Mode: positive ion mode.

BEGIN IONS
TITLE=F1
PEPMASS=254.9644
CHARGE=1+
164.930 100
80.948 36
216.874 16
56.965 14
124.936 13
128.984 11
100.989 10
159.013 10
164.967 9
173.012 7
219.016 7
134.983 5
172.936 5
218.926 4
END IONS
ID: Likely inorganic or metal-containing ion. RT = 2.1 min

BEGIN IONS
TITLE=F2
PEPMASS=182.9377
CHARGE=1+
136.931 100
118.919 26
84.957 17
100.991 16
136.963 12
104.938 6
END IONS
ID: The ion is C5H2ClNaO2P+. A better scan would help confirm this. RT = 2.1 min

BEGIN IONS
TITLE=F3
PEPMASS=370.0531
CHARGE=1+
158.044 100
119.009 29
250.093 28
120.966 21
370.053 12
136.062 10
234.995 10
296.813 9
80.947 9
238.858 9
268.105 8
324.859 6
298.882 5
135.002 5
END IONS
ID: [M+Na]+ of C10H14N5O7P; best candidate, uncertain: adenosine 5'-monophosphate, Nc1ncnc2c1ncn2C1OC(COP(=O)(O)O)C(O)C1O. RT = 2.1 min.
Peak formulas, by exact mass: 370.053: C10H14N5NaO7P+ (precursor); 268.105: C10H14N5O4+ (loss of NaO3P); 250.093: C8H13N5NaO3+ (loss of C2HO4P); 119.009: C2H3N2O4+
Chance of each structure for C10H14N5O7P [M+Na]+: adenosine 5'-monophosphate, Nc1ncnc2c1ncn2C1OC(COP(=O)(O)O)C(O)C1O: 66%; 3'-AMP, Nc1ncnc2c1ncn2C1OC(CO)C(OP(=O)(O)O)C1O: 3%; none of these: 31%

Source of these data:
Sample origin: Mus musculus
MS platform: 6545 Q-TOF LC/MS
This injection: latitude and longitude as deposited: 40.00 N, 83.02 W; material: bronchoalveolar lavage fluid; health: ARDS (acute respiratory distress syndrome); extract: chloroform-methanol-water (1:3:1); treatment: IL-10 engineered extracellular vesicles
Dataset: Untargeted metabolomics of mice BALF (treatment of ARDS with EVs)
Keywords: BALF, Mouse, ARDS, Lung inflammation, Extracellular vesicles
